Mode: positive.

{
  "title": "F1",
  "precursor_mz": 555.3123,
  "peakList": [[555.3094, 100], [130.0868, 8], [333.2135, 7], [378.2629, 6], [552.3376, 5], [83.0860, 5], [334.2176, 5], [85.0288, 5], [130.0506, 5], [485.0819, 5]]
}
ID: Fragments with one fitting formula: 130.0506 C5H8NO3+, 85.0288 C4H5O2+, 83.0860 C6H11+. RT = 320 s

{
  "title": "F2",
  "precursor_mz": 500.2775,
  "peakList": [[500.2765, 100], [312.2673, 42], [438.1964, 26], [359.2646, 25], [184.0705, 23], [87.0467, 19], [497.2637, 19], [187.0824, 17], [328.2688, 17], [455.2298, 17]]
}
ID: Composition C25H43NO7P+; not identified further. This scan alone may not settle the call. RT = 392 s

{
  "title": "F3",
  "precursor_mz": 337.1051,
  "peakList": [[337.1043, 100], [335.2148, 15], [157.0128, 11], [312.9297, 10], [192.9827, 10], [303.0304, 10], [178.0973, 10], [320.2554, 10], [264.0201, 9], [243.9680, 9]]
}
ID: Tentative composition C18H18NaO5+. This scan alone may not settle the call. RT = 300 s

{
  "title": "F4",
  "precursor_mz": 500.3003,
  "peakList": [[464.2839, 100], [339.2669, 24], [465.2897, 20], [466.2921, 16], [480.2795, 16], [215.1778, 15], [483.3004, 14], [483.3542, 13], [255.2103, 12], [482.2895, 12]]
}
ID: Precursor loses H2O to 482.2895. RT = 293 s

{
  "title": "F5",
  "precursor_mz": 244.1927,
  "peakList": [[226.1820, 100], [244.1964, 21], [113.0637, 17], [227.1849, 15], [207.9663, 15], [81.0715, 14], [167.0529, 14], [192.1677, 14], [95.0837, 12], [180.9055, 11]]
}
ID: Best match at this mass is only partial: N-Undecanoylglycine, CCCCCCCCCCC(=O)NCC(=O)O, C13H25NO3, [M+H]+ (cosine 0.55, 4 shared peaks). Ranked ion formulas (unconfirmed): C13H26NO3+, score 0.33. Precursor loses H2O to 226.1820. RT = 261 s

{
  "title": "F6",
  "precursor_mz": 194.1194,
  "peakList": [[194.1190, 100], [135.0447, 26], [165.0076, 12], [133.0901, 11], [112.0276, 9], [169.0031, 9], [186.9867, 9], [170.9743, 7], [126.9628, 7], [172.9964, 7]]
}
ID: Tentative composition C11H16NO2+. This scan alone may not settle the call. RT = 248 s

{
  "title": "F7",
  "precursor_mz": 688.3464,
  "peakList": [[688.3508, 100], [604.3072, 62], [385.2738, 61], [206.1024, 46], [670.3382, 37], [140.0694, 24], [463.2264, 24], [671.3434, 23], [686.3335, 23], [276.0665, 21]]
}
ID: Ranked ion formulas (unconfirmed): C38H51NNaO9+, score 0.45. Precursor loses H2O to 670.3382. RT = 406 s

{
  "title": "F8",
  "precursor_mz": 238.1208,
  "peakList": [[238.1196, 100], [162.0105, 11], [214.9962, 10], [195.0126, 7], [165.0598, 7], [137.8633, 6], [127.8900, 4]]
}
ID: Tentative composition C14H17NNaO+. This ion alone may not settle the call. RT = 327 s

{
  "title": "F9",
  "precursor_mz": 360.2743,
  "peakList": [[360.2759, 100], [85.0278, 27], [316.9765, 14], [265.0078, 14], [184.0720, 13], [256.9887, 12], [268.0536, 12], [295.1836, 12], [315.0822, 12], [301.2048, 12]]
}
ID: Fragments with one fitting formula: 85.0278 C4H5O2+. RT = 291 s

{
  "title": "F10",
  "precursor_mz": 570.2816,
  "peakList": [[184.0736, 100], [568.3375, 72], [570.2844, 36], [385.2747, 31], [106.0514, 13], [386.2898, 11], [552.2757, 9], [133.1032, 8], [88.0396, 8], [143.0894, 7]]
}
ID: Likely formula C28H44NO9P ([M+H]+, ion C28H45NO9P+). This scan alone may not settle the call. (p = 0.79). RT = 415 s.
Peak formulas, by exact mass: 570.2844 C28H45NO9P+ (precursor) | 552.2757 C28H43NO8P+ (loss of H2O) | 386.2898 C21H40NO5+ | 385.2747 C25H37O3+ | 184.0736 C5H15NO4P+ | 88.0396 C3H6NO2+

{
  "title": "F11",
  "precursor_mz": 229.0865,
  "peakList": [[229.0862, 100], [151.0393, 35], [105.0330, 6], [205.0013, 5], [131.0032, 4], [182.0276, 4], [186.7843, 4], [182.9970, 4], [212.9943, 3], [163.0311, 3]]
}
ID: [M+H]+ of C14H12O3; a weak lead is oxybenzone, COc1ccc(C(=O)c2ccccc2)c(O)c1 or something close to it. Likely class: Benzene and substituted derivatives. (p = 0.55). RT = 380 s.
Peak formulas, by exact mass: 229.0862 C14H13O3+ (precursor) | 151.0393 C8H7O3+ (loss of C6H6) | 105.0330 C7H5O+
Ranked candidates for C14H12O3 [M+H]+: oxybenzone, COc1ccc(C(=O)c2ccccc2)c(O)c1 33% | (2-hydroxy-5-methoxyphenyl)-phenylmethanone, COc1ccc(O)c(C(=O)c2ccccc2)c1 7% | not listed 60%

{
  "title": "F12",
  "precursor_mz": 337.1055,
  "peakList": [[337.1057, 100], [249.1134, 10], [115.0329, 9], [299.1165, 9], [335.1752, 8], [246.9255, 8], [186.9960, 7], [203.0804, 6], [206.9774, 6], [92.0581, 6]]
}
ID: Tentative composition C18H18NaO5+. RT = 262 s

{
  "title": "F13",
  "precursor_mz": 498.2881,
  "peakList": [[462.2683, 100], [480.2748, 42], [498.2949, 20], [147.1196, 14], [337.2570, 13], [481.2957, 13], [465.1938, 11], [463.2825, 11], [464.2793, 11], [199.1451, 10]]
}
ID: Composition C26H44NO6S+; not identified further. This scan alone may not settle the call. (p = 0.95). RT = 256 s.
Peak formulas, by exact mass: 498.2949 C26H44NO6S+ (precursor) | 462.2683 C26H40NO4S+ (loss of 2 H2O) | 147.1196 C8H19S+

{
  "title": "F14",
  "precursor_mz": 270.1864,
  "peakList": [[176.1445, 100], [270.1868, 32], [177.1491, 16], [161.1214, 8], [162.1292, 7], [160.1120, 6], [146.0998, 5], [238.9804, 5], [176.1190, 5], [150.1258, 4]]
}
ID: Likely formula C18H23NO ([M+H]+, ion C18H24NO+). This scan alone may not settle the call. (p = 0.78). RT = 274 s.
Peak formulas, by exact mass: 270.1868 C18H24NO+ (precursor) | 176.1445 C12H18N+ (loss of C6H6O) | 160.1120 C11H14N+

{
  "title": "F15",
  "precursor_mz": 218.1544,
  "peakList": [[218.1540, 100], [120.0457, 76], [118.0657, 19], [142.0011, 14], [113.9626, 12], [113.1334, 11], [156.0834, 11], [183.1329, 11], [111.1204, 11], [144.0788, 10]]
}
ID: Likely formula C14H19NO ([M+H]+, ion C14H20NO+). RT = 352 s

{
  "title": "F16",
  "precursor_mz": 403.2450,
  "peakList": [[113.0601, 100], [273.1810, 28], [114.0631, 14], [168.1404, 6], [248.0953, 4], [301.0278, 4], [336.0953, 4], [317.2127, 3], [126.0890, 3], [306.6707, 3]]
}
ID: Likely formula C19H34N2O7 ([M+H]+, ion C19H35N2O7+). Likely class: Carboxylic acids and derivatives. This ion alone may not settle the call. (p = 0.80). RT = 294 s.
Peak formulas, by exact mass: 273.1810 C13H25N2O4+ | 113.0601 C6H9O2+

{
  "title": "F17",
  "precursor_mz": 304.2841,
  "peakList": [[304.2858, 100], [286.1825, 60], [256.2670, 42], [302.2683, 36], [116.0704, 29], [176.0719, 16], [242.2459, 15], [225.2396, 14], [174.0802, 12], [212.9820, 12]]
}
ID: Tentative composition C17H38NO3+. This scan alone may not settle the call. RT = 363 s

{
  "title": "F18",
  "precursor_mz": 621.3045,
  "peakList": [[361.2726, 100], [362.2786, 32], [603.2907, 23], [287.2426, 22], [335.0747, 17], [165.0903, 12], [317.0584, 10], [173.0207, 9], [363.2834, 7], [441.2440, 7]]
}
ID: Likely the lipid LPI 20:4 (C29H49O12P, [M+H]+). (p = 0.82). RT = 408 s.
Peak formulas, by exact mass: 603.2907 C29H48O11P+ (loss of H2O) | 361.2726 C23H37O3+ | 173.0207 C3H10O6P+ | 165.0903 C10H13O2+

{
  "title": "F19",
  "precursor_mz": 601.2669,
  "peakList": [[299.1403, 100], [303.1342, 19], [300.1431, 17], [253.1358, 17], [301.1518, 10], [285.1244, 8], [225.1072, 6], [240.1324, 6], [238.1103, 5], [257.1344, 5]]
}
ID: Tentative composition C33H37N4O7+. Likely class: Tetrapyrroles and derivatives. (p = 0.86). RT = 269 s.
Peak formulas, by exact mass: 303.1342 C16H19N2O4+ | 301.1518 C12H21N4O5+ | 299.1403 C17H19N2O3+ | 285.1244 C16H17N2O3+ | 225.1072 C7H17N2O6+

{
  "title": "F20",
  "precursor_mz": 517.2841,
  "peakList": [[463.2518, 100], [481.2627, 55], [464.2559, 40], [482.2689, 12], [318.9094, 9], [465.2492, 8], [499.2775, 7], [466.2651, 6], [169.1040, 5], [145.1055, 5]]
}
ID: [M+H]+ of C26H44O8S; a weak lead is CC(CCC(=O)OCCS(=O)(=O)O)C1CCC2C3C(O)CC4CC(O)CCC4(C)C3CC(O)C12C or something close to it. Likely class: Steroids and steroid derivatives. (p = 0.51). RT = 282 s.
Peak formulas, by exact mass: 481.2627 C26H41O6S+ (loss of 2 H2O) | 463.2518 C26H39O5S+ (loss of 3 H2O) | 169.1040 C10H17S+ | 145.1055 C8H17S+
Ranked candidates for C26H44O8S [M+H]+: CC(CCC(=O)OCCS(=O)(=O)O)C1CCC2C3C(O)CC4CC(O)CCC4(C)C3CC(O)C12C 36% | not listed 64%

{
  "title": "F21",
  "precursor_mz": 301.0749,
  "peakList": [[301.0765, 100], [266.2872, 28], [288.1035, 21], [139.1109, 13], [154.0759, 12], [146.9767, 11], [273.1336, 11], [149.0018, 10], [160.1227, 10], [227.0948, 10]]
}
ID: Tentative composition C18H15NaOP+. This ion alone may not settle the call. RT = 298 s

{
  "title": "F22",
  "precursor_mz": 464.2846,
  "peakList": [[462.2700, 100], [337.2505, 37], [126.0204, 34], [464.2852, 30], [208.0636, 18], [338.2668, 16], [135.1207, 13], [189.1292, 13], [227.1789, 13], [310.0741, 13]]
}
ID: No annotation. RT = 251 s

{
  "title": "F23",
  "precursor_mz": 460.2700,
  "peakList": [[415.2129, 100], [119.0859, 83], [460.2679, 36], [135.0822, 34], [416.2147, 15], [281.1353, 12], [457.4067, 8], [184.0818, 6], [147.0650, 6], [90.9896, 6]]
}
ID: Precursor loses C2H7N to 415.2129. Fragments with one fitting formula: 119.0859 C9H11+. RT = 370 s

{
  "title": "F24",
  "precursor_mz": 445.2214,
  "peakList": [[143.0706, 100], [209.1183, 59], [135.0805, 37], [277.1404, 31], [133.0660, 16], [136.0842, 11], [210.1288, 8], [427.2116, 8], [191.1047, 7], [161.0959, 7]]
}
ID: Likely formula C25H32O7 ([M+H]+, ion C25H33O7+). Likely class: Benzene and substituted derivatives. (p = 0.80). RT = 333 s.
Peak formulas, by exact mass: 427.2116 C25H31O6+ (loss of H2O) | 209.1183 C12H17O3+ | 161.0959 C11H13O+ | 143.0706 C7H11O3+ | 135.0805 C9H11O+ | 133.0660 C9H9O+
Ranked candidates for C25H32O7 [M+H]+: C=C(C)C(=O)OCC(O)COc1ccc(C(C)(C)c2ccc(OCC(O)CO)cc2)cc1 (in silico) 20% | not listed 80%

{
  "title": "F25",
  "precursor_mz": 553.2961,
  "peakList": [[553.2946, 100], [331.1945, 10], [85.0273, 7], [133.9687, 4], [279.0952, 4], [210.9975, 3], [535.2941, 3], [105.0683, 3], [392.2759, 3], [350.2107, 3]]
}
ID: No annotation. RT = 298 s

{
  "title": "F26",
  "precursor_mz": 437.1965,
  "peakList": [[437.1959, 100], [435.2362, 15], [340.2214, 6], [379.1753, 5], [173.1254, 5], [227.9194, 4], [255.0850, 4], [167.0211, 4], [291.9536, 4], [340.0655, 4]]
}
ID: Tentative composition C24H30NaO6+. This ion alone may not settle the call. RT = 334 s

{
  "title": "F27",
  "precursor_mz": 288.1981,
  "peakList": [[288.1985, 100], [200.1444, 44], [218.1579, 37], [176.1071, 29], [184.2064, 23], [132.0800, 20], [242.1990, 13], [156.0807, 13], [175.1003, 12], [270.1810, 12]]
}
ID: Tentative composition C15H30NO2S+. This scan alone may not settle the call. RT = 369 s

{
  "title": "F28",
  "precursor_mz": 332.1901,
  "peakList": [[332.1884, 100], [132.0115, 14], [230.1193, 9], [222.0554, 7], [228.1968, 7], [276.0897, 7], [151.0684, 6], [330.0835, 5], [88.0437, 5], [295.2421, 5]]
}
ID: No confident match or formula. RT = 284 s

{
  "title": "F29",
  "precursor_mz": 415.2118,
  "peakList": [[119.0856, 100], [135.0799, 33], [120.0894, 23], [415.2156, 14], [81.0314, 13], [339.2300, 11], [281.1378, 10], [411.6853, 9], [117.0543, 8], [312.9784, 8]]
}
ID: Likely formula C24H30O6 ([M+H]+, ion C24H31O6+). (p = 0.78). RT = 335 s.
Peak formulas, by exact mass: 415.2156 C24H31O6+ (precursor) | 281.1378 C15H21O5+ | 135.0799 C9H11O+ | 119.0856 C9H11+ | 117.0543 C5H9O3+

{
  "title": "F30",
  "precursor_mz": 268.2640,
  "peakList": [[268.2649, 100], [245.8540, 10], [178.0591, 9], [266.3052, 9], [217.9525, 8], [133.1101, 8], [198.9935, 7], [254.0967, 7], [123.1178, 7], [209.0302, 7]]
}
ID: Tentative composition C17H34NO+. This scan alone may not settle the call. RT = 362 s

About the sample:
Organism: Mus musculus
Acquired on: Bruker impact HD (Q-TOF)
Study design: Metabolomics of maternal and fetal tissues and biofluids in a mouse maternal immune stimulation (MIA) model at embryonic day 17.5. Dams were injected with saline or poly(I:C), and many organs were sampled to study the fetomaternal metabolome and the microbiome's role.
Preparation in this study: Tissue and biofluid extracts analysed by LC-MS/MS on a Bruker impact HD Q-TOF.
Material: fetal intestine
Time: embryonic day 17.5
Treatment: poly(I:C) (maternal immune stimulation)
Study: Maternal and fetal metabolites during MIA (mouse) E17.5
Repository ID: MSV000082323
